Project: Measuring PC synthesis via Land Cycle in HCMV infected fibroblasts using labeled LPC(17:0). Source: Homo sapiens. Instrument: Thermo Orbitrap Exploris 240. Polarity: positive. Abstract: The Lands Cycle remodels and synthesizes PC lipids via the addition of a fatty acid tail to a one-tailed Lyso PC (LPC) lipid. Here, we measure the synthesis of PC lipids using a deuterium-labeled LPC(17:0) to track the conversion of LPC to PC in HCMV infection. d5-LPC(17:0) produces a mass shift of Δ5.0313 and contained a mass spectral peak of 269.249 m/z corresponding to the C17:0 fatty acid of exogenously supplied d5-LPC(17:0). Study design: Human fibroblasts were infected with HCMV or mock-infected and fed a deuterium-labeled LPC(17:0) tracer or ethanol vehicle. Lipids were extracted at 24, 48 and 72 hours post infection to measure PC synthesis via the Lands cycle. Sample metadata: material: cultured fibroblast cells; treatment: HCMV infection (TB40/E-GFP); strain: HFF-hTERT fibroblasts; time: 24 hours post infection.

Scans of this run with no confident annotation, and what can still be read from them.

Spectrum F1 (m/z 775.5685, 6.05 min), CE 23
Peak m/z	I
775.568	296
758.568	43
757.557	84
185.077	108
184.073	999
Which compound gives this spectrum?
A weak lead: PC 34:2;O, C42H80NO9P, [M+H]+. What was isolated is the M+1 isotope of that ion. Confidence 0.67.

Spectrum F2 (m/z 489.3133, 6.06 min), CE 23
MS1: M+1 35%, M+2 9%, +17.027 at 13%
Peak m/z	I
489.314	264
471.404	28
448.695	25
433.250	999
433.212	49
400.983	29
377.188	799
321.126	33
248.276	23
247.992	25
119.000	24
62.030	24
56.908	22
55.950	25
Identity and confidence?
Likely formula C29H45O4P ([M+H]+, ion C29H46O4P+). Confidence 0.89.
Possible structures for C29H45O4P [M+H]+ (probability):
bis(2,4-ditert-butylphenyl) methyl phosphate, COP(=O)(Oc1ccc(C(C)(C)C)cc1C(C)(C)C)Oc1ccc(C(C)(C)C)cc1C(C)(C)C: 0.28
not listed: 0.72
Peaks:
489.314: precursor
433.250: C25H38O4P+ (C4H8 lost)
377.188: C21H30O4P+ (C8H16 lost)

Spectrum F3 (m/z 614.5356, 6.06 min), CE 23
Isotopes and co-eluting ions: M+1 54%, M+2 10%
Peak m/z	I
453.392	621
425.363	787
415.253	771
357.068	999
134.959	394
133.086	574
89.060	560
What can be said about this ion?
Composition C36H72NO6+; not identified further. Confidence 1.00.
Peaks:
453.392: C28H53O4+ (C8H19NO2 lost)
425.363: C26H49O4+ (C10H23NO2 lost)
